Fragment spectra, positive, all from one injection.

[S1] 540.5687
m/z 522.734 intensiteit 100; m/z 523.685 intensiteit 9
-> The ion is C35H74NO2+. This scan alone may not settle the call. It comes off at 54.7 min.

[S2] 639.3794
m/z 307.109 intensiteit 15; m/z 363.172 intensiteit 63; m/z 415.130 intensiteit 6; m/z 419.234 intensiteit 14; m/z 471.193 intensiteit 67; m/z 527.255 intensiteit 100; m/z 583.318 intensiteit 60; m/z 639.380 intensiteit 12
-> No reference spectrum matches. Tentative formulas, best first: C38H56O6P+ 0.22. Neutral losses: C4H8 to 583.318. It comes off at 54.8 min.

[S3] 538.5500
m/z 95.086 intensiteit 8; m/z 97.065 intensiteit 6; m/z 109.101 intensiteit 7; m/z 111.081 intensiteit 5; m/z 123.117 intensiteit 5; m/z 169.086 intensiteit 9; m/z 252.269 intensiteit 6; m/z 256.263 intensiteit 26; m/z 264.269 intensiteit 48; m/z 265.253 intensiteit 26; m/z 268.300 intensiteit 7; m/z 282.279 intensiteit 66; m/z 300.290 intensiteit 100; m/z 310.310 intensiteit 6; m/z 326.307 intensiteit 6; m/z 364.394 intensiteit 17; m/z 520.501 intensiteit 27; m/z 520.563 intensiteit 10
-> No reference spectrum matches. No confident formula. Low-mass fragments fit 123.117 C9H15+, 109.101 C8H13+, 95.086 C7H11+. It comes off at 54.9 min.

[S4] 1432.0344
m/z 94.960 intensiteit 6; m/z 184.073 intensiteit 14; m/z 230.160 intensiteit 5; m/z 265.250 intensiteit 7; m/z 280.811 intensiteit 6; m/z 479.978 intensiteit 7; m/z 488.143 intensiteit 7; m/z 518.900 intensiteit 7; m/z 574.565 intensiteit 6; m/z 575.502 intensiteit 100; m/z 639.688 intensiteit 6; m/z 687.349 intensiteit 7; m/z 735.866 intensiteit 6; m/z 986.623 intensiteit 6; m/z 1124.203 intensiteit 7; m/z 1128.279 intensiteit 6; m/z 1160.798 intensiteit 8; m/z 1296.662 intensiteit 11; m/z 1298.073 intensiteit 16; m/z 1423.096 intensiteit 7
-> Tentative composition C78H149N2O16P2+. Another ion of the same compound would help confirm this. Much of the strong signal is not assigned to this ion. It comes off at 54.2 min.

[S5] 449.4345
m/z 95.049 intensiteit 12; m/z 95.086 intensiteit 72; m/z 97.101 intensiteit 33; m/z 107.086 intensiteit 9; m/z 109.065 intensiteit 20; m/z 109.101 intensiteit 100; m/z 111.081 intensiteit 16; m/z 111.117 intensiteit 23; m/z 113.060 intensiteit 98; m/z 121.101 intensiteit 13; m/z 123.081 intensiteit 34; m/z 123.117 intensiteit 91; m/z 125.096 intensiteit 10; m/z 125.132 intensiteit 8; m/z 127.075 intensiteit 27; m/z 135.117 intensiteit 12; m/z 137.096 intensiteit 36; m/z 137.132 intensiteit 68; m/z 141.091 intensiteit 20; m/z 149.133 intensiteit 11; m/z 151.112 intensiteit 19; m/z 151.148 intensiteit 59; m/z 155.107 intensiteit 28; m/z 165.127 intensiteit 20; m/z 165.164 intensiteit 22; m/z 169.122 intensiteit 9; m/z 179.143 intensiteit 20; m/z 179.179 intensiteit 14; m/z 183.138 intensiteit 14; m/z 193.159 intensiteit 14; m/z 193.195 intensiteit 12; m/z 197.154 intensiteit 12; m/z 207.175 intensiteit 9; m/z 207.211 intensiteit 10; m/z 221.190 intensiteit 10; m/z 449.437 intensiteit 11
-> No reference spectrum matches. Tentative formulas, best first: C30H57O2+ 0.76. If C30H57O2+: peaks explained: 221.190 C15H25O+, 207.211 C15H27+, 207.175 C14H23O+, 197.154 C12H21O2+, 193.195 C14H25+, 193.159 C13H21O+, 183.138 C11H19O2+, 179.179 C13H23+, 179.143 C12H19O+, 169.122 C10H17O2+, 165.164 C12H21+, 165.127 C11H17O+, 155.107 C9H15O2+, 151.148 C11H19+, 151.112 C10H15O+, 149.133 C11H17+, 141.091 C8H13O2+, 137.132 C10H17+, 137.096 C9H13O+, 135.117 C10H15+, 127.075 C7H11O2+, 125.132 C9H17+, 125.096 C8H13O+, 123.117 C9H15+, 123.081 C8H11O+, 121.101 C9H13+, 113.060 C6H9O2+, 111.117 C8H15+, 111.081 C7H11O+, 109.101 C8H13+, 109.065 C7H9O+, 107.086 C8H11+, 97.101 C7H13+, 95.086 C7H11+, 95.049 C6H7O+. It comes off at 54.5 min.

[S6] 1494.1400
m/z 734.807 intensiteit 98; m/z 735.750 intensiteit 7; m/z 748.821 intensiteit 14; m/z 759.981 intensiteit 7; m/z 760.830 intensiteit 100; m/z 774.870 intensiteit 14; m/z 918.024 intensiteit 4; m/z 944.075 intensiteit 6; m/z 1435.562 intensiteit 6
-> Tentative composition C80H164N2NaO16P2+. Another ion of the same compound would help confirm this. Much of the strong signal is not assigned to this ion. It comes off at 55.8 min.

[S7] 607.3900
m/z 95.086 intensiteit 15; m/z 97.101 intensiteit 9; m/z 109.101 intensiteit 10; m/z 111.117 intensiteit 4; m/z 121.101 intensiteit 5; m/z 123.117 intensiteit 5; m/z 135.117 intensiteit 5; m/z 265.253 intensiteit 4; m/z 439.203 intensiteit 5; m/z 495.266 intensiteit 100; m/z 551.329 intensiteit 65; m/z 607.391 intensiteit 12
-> Ion C38H56O4P+, likely [M+H]+ of C38H55O4P; structure open. It comes off at 54.8 min.
Fragment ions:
m/z 607.391 C38H56O4P+ precursor
m/z 551.329 C34H48O4P+
m/z 495.266 C30H40O4P+
m/z 439.203 C26H32O4P+
m/z 265.253 C18H33O+
m/z 135.117 C10H15+
m/z 123.117 C9H15+
m/z 121.101 C9H13+
m/z 111.117 C8H15+
m/z 109.101 C8H13+
m/z 97.101 C7H13+
m/z 95.086 C7H11+
Possible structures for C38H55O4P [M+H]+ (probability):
15% CC(C)(C)c1ccc(OP(=O)(Oc2ccc(C(C)(C)C)cc2C(C)(C)C)Oc2ccc(C(C)(C)C)cc2C(C)(C)C)cc1 (in silico)
6% (2-tert-butylphenyl) bis(2,4-ditert-butylphenyl) phosphate, CC(C)(C)c1ccc(OP(=O)(Oc2ccccc2C(C)(C)C)Oc2ccc(C(C)(C)C)cc2C(C)(C)C)c(C(C)(C)C)c1
79% other

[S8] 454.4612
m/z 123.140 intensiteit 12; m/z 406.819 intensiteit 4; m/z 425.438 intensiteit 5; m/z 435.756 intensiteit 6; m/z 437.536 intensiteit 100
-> Tentative composition C29H60NO2+. Much of the strong signal is not assigned to this ion. It comes off at 54.9 min.

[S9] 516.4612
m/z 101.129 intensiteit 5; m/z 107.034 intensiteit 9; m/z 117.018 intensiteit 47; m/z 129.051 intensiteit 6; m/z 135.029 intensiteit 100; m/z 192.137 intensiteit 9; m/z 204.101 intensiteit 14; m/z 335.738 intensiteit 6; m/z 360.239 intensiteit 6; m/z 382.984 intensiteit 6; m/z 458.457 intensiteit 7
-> Tentative composition C30H62NO5+. It comes off at 54.2 min.
Fragment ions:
m/z 458.457 C28H60NO3+
m/z 192.137 C12H18NO+
m/z 135.029 C4H7O5+
m/z 117.018 C4H5O4+
m/z 107.034 C3H7O4+

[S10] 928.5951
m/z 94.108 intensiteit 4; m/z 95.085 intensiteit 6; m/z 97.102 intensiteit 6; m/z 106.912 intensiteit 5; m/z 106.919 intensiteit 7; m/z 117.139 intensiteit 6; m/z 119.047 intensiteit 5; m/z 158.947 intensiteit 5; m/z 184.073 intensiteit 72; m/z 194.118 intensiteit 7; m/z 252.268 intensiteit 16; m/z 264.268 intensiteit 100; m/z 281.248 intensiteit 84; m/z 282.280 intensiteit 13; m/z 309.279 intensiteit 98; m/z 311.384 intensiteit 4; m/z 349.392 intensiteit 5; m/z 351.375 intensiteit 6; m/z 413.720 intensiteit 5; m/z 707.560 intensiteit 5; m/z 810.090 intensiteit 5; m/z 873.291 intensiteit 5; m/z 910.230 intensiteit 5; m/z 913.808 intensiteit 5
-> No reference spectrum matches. No confident formula. Low-mass fragments fit 117.139 C6H17N2+, 97.102 C7H13+, 95.085 C7H11+. It comes off at 55.8 min.

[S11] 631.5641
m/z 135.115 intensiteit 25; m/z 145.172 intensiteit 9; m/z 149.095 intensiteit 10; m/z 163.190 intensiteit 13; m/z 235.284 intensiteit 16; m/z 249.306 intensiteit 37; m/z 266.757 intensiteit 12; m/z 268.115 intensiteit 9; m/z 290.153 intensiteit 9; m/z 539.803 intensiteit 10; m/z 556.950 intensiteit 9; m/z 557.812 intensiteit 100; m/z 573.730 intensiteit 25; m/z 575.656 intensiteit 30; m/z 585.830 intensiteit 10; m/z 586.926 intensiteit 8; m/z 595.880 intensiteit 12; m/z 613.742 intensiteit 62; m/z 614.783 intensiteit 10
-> Tentative composition C41H75O4+. It comes off at 55.0 min.

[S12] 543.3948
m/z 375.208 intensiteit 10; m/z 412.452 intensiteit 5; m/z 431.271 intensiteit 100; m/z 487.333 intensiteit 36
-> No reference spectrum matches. Tentative formulas, best first: C36H51N2O2+ 0.14. Neutral losses: C4H8 to 487.333. It comes off at 53.7 min.

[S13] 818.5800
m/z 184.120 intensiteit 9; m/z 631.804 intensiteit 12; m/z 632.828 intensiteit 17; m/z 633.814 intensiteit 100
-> Tentative composition C44H83NO10P+. The selected precursor is its M+2 isotope peak. It comes off at 55.5 min.

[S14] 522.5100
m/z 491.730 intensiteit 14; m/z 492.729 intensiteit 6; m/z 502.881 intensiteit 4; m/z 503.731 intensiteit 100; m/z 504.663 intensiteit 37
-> Reads as inorganic or metal-containing ion. This scan alone may not settle the call. It comes off at 56.6 min.

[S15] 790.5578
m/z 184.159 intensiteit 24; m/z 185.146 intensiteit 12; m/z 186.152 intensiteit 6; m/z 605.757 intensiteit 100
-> The ion is C42H81NO10P+. This scan alone may not settle the call. Much of the strong signal is not assigned to this ion. It comes off at 56.3 min.

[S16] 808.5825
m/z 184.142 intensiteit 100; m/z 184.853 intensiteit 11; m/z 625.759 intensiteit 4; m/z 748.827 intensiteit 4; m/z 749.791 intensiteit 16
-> Tentative composition C46H83NO8P+. This scan alone may not settle the call. Much of the strong signal is not assigned to this ion. It comes off at 54.3 min.

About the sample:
Organism: Homo sapiens
Mass spectrometer: LTQ Orbitrap Velos
Preparation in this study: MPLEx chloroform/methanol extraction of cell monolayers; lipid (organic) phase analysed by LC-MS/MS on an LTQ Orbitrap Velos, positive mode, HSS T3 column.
Time: 48 h
Material: primary human airway epithelial cells
Treatment: icMERS-CoV infection
Method: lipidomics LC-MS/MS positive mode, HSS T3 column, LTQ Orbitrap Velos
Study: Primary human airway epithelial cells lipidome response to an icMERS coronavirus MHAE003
